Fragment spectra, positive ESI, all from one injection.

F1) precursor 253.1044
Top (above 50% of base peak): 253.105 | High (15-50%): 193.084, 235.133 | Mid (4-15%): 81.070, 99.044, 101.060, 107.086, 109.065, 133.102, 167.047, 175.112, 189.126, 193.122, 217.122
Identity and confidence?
Ion C11H18NaO5+, likely [M+Na]+ of C11H18O5; structure open. Estimated probability 0.79. RT 294 s.
Annotated peaks: 81.070 = C6H9+ (loss of C5H9NaO5); 99.044 = C5H7O2+ (loss of C6H11NaO3); 101.060 = C5H9O2+ (loss of C6H9NaO3); 107.086 = C8H11+ (loss of C3H7NaO5); 109.065 = C7H9O+ (loss of C4H9NaO4); 133.102 = C10H13+ (loss of CH5NaO5); 193.084 = C9H14NaO3+ (loss of C2H4O2); 253.105 = C11H18NaO5+ (precursor)

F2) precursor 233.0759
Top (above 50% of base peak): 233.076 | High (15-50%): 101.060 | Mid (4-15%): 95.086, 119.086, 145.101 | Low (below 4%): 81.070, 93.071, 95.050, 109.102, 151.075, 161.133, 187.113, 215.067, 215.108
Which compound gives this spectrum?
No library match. Tentative formulas, best first: C8H13N2O6+, score 0.67; C10H18O2PS+, score 0.16. If right, neutral C8H12N2O6, [M+H]+. Under C8H13N2O6+: peaks explained: 215.067 C8H11N2O5+, 101.060 C5H9O2+, 95.086 C7H11+, 95.050 C6H7O+, 93.071 C7H9+, 81.070 C6H9+. Mass differences fit H2O to 215.067. RT 308 s.

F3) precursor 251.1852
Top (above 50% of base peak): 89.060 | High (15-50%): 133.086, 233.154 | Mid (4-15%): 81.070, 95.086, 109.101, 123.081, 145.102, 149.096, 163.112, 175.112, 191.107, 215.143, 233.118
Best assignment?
[M+H]+ of C12H26O5; a weak lead is Tetraethyleneglycol monobutyl ether, CCCCOCCOCCOCCOCCO or something close to it. Likely class: Organooxygen compounds. Estimated probability 0.56. RT 337 s.
Candidates for C12H26O5 [M+H]+, with the chance of each: Tetraethyleneglycol monobutyl ether, CCCCOCCOCCOCCOCCO 0.40; not listed 0.60
Annotated peaks: 81.070 = C6H9+ (loss of C6H18O5); 89.060 = C4H9O2+ (loss of C8H18O3); 95.086 = C7H11+ (loss of C5H16O5); 109.101 = C8H13+ (loss of C4H14O5); 123.081 = C8H11O+ (loss of C4H16O4); 133.086 = C6H13O3+ (loss of C6H14O2); 149.096 = C10H13O+ (loss of C2H14O4); 163.112 = C11H15O+ (loss of CH12O4)

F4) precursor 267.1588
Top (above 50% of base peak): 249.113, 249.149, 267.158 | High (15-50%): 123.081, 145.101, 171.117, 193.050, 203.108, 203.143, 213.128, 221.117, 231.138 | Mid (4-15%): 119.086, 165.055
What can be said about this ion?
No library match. No formula scored well. Mass differences fit H2O to 249.149, 2 H2O to 231.138, 3 H2O to 213.128, CH2O2 + H2O to 203.143. Fragments with one fitting formula: 145.101 C11H13+, 123.081 C8H11O+, 119.086 C9H11+. RT 351 s.

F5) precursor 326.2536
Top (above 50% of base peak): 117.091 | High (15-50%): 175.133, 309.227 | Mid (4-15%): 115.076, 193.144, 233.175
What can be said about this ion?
[M+NH4]+ of C15H32O6; a weak lead is PPG (5), CC(O)COC(C)COC(C)COC(C)COC(C)CO or something close to it. Likely class: Organooxygen compounds. Estimated probability 0.57. RT 321 s.
Candidates for C15H32O6 [M+NH4]+, with the chance of each: PPG (5), CC(O)COC(C)COC(C)COC(C)COC(C)CO 0.33; OCCCOCCCOCCCOCCCOCCCO 0.22; CC(O)COCC(C)OCC(C)OCC(C)OCC(C)O (in silico) 0.06; CC(O)COC(C)COCC(C)OCC(C)OCC(C)O 0.04; CC(O)COCC(C)OC(C)COCC(C)OC(C)CO 0.03; not listed 0.32
Annotated peaks: 115.076 = C6H11O2+; 117.091 = C6H13O2+; 175.133 = C9H19O3+ (loss of C6H17NO3); 193.144 = C9H21O4+ (loss of C6H15NO2); 233.175 = C12H25O4+ (loss of C3H11NO2); 309.227 = C15H33O6+ (loss of NH3)

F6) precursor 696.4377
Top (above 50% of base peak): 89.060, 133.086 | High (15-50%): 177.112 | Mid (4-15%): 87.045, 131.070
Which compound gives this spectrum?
Likely HO-PEG15-OH, OCCOCCOCCOCCOCCOCCOCCOCCOCCOCCOCCOCCOCCOCCOCCO (C30H62O16, [M+NH4]+). Likely class: Organooxygen compounds. Estimated probability 0.89. RT 291 s.
Candidates for C30H62O16 [M+NH4]+, with the chance of each: HO-PEG15-OH, OCCOCCOCCOCCOCCOCCOCCOCCOCCOCCOCCOCCOCCOCCOCCO 0.89; not listed 0.11
Annotated peaks: 87.045 = C4H7O2+; 89.060 = C4H9O2+ from *CCOCCO; 131.070 = C6H11O3+; 133.086 = C6H13O3+ from *CCOCCOCCO; 177.112 = C8H17O4+ from *CCOCCOCCOCCO

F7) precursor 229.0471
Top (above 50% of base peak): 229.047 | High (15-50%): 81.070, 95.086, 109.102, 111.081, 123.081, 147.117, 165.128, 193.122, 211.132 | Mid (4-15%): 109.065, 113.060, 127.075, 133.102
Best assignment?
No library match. No formula scored well. Fragments with one fitting formula: 109.065 C7H9O+. RT 360 s.

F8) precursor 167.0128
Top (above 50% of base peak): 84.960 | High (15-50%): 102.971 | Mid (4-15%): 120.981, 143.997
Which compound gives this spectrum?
Likely inorganic or metal-containing ion. Estimated probability 0.80. RT 338 s.

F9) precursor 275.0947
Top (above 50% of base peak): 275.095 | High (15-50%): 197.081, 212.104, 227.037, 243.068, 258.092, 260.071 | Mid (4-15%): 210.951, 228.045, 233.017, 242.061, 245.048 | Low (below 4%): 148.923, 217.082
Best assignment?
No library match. Tentative formulas, best first: C12H19O5S+, score 0.12. Mass differences fit CH4O to 243.068. RT 361 s.

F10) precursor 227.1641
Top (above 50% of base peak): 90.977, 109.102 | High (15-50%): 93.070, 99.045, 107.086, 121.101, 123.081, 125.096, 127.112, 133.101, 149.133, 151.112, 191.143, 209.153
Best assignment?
Ion C13H23O3+, likely [M+H]+ of C13H22O3; structure open. Estimated probability 0.87. RT 288 s.
Candidates for C13H22O3 [M+H]+, with the chance of each: 6,6-dimethyl-2,5,10-undecanetrione, CC(=O)CCCC(C)(C)C(=O)CCC(C)=O 0.19; not listed 0.81
Annotated peaks: 93.070 = C7H9+ (loss of C6H14O3); 99.045 = C5H7O2+ (loss of C8H16O); 107.086 = C8H11+ (loss of C5H12O3); 109.102 = C8H13+ (loss of C5H10O3); 121.101 = C9H13+ (loss of C4H10O3); 123.081 = C8H11O+ (loss of C5H12O2); 125.096 = C8H13O+ (loss of C5H10O2); 127.112 = C8H15O+ (loss of C5H8O2); 133.101 = C10H13+ (loss of C3H10O3); 149.133 = C11H17+ (loss of C2H6O3); 151.112 = C10H15O+ (loss of C3H8O2); 191.143 = C13H19O+ (loss of 2 H2O)

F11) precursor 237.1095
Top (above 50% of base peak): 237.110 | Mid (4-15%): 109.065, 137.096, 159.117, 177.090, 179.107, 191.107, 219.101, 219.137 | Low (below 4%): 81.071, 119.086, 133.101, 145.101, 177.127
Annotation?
Best ion formula, uncertain: C11H18NaO4+. Estimated probability 0.59. RT 312 s.
Annotated peaks: 81.071 = C6H9+ (loss of C5H9NaO4); 109.065 = C7H9O+ (loss of C4H9NaO3); 119.086 = C9H11+ (loss of C2H7NaO4); 133.101 = C10H13+ (loss of CH5NaO4); 137.096 = C9H13O+ (loss of C2H5NaO3); 145.101 = C11H13+ (loss of H5NaO4); 179.107 = C11H15O2+ (loss of H3NaO2); 237.110 = C11H18NaO4+ (precursor)

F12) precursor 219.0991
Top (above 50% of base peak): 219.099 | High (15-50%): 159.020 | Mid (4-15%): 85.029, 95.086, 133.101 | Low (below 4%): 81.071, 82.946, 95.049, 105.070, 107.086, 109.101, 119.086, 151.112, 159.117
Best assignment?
Ion formula C11H16NaO3+; adduct and structure open. This ion alone may not settle the call. Estimated probability 0.98. RT 297 s.
Annotated peaks: 81.071 = C6H9+ (loss of C5H7NaO3); 85.029 = C4H5O2+ (loss of C7H11NaO); 95.049 = C6H7O+ (loss of C5H9NaO2); 95.086 = C7H11+ (loss of C4H5NaO3); 105.070 = C8H9+ (loss of C3H7NaO3); 107.086 = C8H11+ (loss of C3H5NaO3); 109.101 = C8H13+ (loss of C3H3NaO3); 119.086 = C9H11+ (loss of C2H5NaO3); 133.101 = C10H13+ (loss of CH3NaO3); 151.112 = C10H15O+ (loss of CHNaO2); 219.099 = C11H16NaO3+ (precursor)

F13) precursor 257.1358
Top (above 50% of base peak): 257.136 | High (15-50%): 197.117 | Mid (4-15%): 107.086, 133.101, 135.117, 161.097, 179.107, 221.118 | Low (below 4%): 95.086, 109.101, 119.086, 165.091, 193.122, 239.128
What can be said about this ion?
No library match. Tentative formulas, best first: C11H22NaO5+, score 0.38. Fragments with one fitting formula: 133.101 C10H13+, 119.086 C9H11+, 107.086 C8H11+, 95.086 C7H11+. RT 293 s.

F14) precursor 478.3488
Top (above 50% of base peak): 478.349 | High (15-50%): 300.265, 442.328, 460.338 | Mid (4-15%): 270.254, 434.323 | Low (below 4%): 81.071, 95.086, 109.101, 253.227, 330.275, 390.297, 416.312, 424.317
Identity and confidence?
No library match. Tentative formulas, best first: C23H48N3O7+, score 0.31. Fragments with one fitting formula: 109.101 C8H13+, 95.086 C7H11+, 81.071 C6H9+. RT 347 s.

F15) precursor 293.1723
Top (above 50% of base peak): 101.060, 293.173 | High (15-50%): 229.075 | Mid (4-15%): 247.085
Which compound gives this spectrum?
Ion C15H26NaO4+, likely [M+Na]+ of C15H26O4; structure open. This scan alone may not settle the call. Estimated probability 0.78. RT 361 s.
Annotated peaks: 101.060 = C5H9O2+ (loss of C10H17NaO2); 293.173 = C15H26NaO4+ (precursor)

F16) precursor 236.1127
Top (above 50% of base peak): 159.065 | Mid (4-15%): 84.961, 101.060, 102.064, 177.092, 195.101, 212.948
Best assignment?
Likely triacetin, CC(=O)OCC(COC(C)=O)OC(C)=O (C9H14O6, [M+NH4]+). Estimated probability 0.71. RT 295 s.
Candidates for C9H14O6 [M+NH4]+, with the chance of each: triacetin, CC(=O)OCC(COC(C)=O)OC(C)=O 0.71; 1,1-diacetyloxypropan-2-yl acetate, CC(=O)OC(C)C(OC(C)=O)OC(C)=O 0.06; not listed 0.23
Annotated peaks: 101.060 = C5H9O2+ (loss of C4H9NO4); 159.065 = C7H11O4+ (loss of C2H7NO2)

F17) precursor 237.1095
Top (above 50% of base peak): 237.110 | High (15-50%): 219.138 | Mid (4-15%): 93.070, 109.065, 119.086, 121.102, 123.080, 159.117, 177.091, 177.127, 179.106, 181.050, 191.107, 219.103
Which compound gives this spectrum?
Ion C11H18NaO4+, likely [M+Na]+ of C11H18O4; structure open. Estimated probability 0.76. RT 354 s.
Annotated peaks: 93.070 = C7H9+ (loss of C4H9NaO4); 109.065 = C7H9O+ (loss of C4H9NaO3); 119.086 = C9H11+ (loss of C2H7NaO4); 121.102 = C9H13+ (loss of C2H5NaO4); 123.080 = C8H11O+ (loss of C3H7NaO3); 177.091 = C11H13O2+ (loss of H5NaO2); 237.110 = C11H18NaO4+ (precursor)

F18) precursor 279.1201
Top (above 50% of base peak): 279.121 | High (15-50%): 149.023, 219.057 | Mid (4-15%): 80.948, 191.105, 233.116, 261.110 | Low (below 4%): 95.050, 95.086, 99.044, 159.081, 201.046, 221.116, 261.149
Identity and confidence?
Ion formula C13H20NaO5+; adduct and structure open. This scan alone may not settle the call. RT 301 s.

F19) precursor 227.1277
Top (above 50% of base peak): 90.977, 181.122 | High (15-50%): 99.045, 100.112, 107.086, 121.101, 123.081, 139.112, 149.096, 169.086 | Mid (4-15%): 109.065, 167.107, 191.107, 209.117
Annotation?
Ion C12H19O4+, likely [M+H]+ of C12H18O4; structure open. Estimated probability 0.85. RT 322 s.
Annotated peaks: 99.045 = C5H7O2+ (loss of C7H12O2); 107.086 = C8H11+ (loss of C4H8O4); 109.065 = C7H9O+ (loss of C5H10O3); 121.101 = C9H13+ (loss of C3H6O4); 123.081 = C8H11O+ (loss of C4H8O3); 139.112 = C9H15O+ (loss of C3H4O3); 149.096 = C10H13O+ (loss of C2H6O3); 167.107 = C10H15O2+ (loss of C2H4O2); 169.086 = C9H13O3+ (loss of C3H6O); 181.122 = C11H17O2+ (loss of CH2O2); 191.107 = C12H15O2+ (loss of 2 H2O); 209.117 = C12H17O3+ (loss of H2O)

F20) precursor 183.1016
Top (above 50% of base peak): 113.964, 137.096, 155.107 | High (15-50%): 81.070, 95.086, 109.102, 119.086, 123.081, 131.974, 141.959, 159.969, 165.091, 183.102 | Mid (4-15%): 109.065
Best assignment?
Ion C10H15O3+, likely [M+H]+ of C10H14O3; structure open. Estimated probability 0.78. RT 287 s.
Annotated peaks: 81.070 = C6H9+ (loss of C4H6O3); 95.086 = C7H11+ (loss of C3H4O3); 109.065 = C7H9O+ (loss of C3H6O2); 109.102 = C8H13+ (loss of C2H2O3); 119.086 = C9H11+ (loss of CH2O2 + H2O); 123.081 = C8H11O+ (loss of C2H4O2); 137.096 = C9H13O+ (loss of CH2O2); 155.107 = C9H15O2+ (loss of CO); 165.091 = C10H13O2+ (loss of H2O); 183.102 = C10H15O3+ (precursor)

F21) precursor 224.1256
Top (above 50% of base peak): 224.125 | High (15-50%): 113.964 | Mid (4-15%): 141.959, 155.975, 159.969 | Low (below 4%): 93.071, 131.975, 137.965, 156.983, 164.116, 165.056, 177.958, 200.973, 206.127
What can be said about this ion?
Ion formula C10H19NNaO3+; adduct and structure open. This ion alone may not settle the call. RT 330 s.

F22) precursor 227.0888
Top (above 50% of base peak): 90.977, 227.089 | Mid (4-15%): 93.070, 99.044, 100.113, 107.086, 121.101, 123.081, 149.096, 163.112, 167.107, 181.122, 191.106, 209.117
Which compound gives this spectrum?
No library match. No formula scored well. Fragments with one fitting formula: 99.044 C5H7O2+. RT 305 s.

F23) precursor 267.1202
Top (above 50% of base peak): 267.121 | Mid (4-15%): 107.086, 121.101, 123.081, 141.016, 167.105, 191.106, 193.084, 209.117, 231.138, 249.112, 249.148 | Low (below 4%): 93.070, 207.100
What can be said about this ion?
Ion C12H20NaO5+, likely [M+Na]+ of C12H20O5; structure open. Estimated probability 0.71. RT 311 s.
Annotated peaks: 93.070 = C7H9+ (loss of C5H11NaO5); 107.086 = C8H11+ (loss of C4H9NaO5); 121.101 = C9H13+ (loss of C3H7NaO5); 123.081 = C8H11O+ (loss of C4H9NaO4); 141.016 = C4H6NaO4+ (loss of C8H14O); 167.105 = C8H16NaO2+ (loss of C4H4O3); 191.106 = C12H15O2+ (loss of H5NaO3); 193.084 = C9H14NaO3+ (loss of C3H6O2); 207.100 = C10H16NaO3+ (loss of C2H4O2); 209.117 = C12H17O3+ (loss of H3NaO2); 267.121 = C12H20NaO5+ (precursor)

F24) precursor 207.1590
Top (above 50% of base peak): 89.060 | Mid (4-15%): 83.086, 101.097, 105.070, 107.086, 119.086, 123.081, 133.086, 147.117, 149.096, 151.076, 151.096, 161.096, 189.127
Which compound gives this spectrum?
[M+H]+ of C10H22O4; probably Triethylene glycol monobutyl ether, CCCCOCCOCCOCCO or a near isomer. Likely class: Organooxygen compounds. Estimated probability 0.73. RT 315 s.
Candidates for C10H22O4 [M+H]+, with the chance of each: Triethylene glycol monobutyl ether, CCCCOCCOCCOCCO 0.27; not listed 0.73
Annotated peaks: 83.086 = C6H11+ (loss of C4H12O4); 89.060 = C4H9O2+ (loss of C6H14O2); 101.097 = C6H13O+ (loss of C4H10O3); 105.070 = C8H9+ (loss of C2H14O4); 107.086 = C8H11+ (loss of C2H12O4); 119.086 = C9H11+ (loss of CH12O4); 123.081 = C8H11O+ (loss of C2H12O3); 133.086 = C6H13O3+ (loss of C4H10O); 151.096 = C6H15O4+ (loss of C4H8)

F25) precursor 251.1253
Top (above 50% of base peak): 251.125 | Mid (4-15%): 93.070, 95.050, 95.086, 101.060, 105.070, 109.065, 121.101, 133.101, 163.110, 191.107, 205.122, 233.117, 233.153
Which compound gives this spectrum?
Ion C12H20NaO4+, likely [M+Na]+ of C12H20O4; structure open. Estimated probability 0.76. RT 304 s.
Annotated peaks: 93.070 = C7H9+ (loss of C5H11NaO4); 95.050 = C6H7O+ (loss of C6H13NaO3); 95.086 = C7H11+ (loss of C5H9NaO4); 101.060 = C5H9O2+ (loss of C7H11NaO2); 105.070 = C8H9+ (loss of C4H11NaO4); 109.065 = C7H9O+ (loss of C5H11NaO3); 121.101 = C9H13+ (loss of C3H7NaO4); 133.101 = C10H13+ (loss of C2H7NaO4); 163.110 = C9H16NaO+ (loss of C3H4O3); 191.107 = C12H15O2+ (loss of H5NaO2); 251.125 = C12H20NaO4+ (precursor)

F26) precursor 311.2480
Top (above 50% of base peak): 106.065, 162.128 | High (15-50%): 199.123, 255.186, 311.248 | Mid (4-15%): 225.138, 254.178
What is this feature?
Tentatively N-butan-2-yl-4-[[4-(butan-2-ylamino)phenyl]methyl]aniline, CCC(C)Nc1ccc(Cc2ccc(NC(C)CC)cc2)cc1 (C21H30N2, [M+H]+). Likely class: Benzene and substituted derivatives. Estimated probability 0.67. RT 336 s.
Candidates for C21H30N2 [M+H]+, with the chance of each: N-butan-2-yl-4-[[4-(butan-2-ylamino)phenyl]methyl]aniline, CCC(C)Nc1ccc(Cc2ccc(NC(C)CC)cc2)cc1 0.67; 4-[(4-amino-3-butan-2-ylphenyl)methyl]-2-butan-2-ylaniline, CCC(C)c1cc(Cc2ccc(N)c(C(C)CC)c2)ccc1N 0.04; not listed 0.29
Annotated peaks: 106.065 = C7H8N+; 162.128 = C11H16N+ (loss of C10H15N); 199.123 = C13H15N2+ (loss of C8H16); 225.138 = C15H17N2+ (loss of C6H14); 255.186 = C17H23N2+ (loss of C4H8); 311.248 = C21H31N2+ (precursor)

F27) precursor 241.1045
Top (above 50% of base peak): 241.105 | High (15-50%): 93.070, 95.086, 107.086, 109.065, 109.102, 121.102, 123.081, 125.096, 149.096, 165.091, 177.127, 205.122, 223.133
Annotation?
Best ion formula, uncertain: C10H18NaO5+. Estimated probability 0.59. RT 347 s.
Annotated peaks: 93.070 = C7H9+ (loss of C3H9NaO5); 95.086 = C7H11+ (loss of C3H7NaO5); 107.086 = C8H11+ (loss of C2H7NaO5); 109.065 = C7H9O+ (loss of C3H9NaO4); 109.102 = C8H13+ (loss of C2H5NaO5); 121.102 = C9H13+ (loss of CH5NaO5); 123.081 = C8H11O+ (loss of C2H7NaO4); 125.096 = C8H13O+ (loss of C2H5NaO4); 149.096 = C10H13O+ (loss of H5NaO4); 165.091 = C10H13O2+ (loss of H5NaO3); 241.105 = C10H18NaO5+ (precursor)

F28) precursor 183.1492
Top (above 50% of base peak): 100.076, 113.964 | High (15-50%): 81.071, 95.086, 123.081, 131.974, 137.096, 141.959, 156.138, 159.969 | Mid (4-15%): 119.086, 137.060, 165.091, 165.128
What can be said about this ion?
Ion C10H19N2O+, likely [M+H]+ of C10H18N2O; structure open. Much of the strong signal is not assigned to this ion. RT 343 s.

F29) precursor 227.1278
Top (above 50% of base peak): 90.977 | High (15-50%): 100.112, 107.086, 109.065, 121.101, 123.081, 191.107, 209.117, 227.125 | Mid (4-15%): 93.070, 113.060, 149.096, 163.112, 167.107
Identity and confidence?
Ion C12H19O4+, likely [M+H]+ of C12H18O4; structure open. Estimated probability 0.87. RT 297 s.
Annotated peaks: 93.070 = C7H9+ (loss of C5H10O4); 107.086 = C8H11+ (loss of C4H8O4); 109.065 = C7H9O+ (loss of C5H10O3); 113.060 = C6H9O2+ (loss of C6H10O2); 121.101 = C9H13+ (loss of C3H6O4); 123.081 = C8H11O+ (loss of C4H8O3); 149.096 = C10H13O+ (loss of C2H6O3); 163.112 = C11H15O+ (loss of CH2O2 + H2O); 167.107 = C10H15O2+ (loss of C2H4O2); 191.107 = C12H15O2+ (loss of 2 H2O); 209.117 = C12H17O3+ (loss of H2O)

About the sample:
Source given for the study: Lingulodinium
MS platform: Q Exactive
Study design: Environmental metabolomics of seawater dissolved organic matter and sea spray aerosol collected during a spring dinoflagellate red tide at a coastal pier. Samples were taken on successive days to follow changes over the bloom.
Method: positive mode
Material: sea spray aerosol (PPL extracted)
Setting: coastal pier, red tide bloom
Data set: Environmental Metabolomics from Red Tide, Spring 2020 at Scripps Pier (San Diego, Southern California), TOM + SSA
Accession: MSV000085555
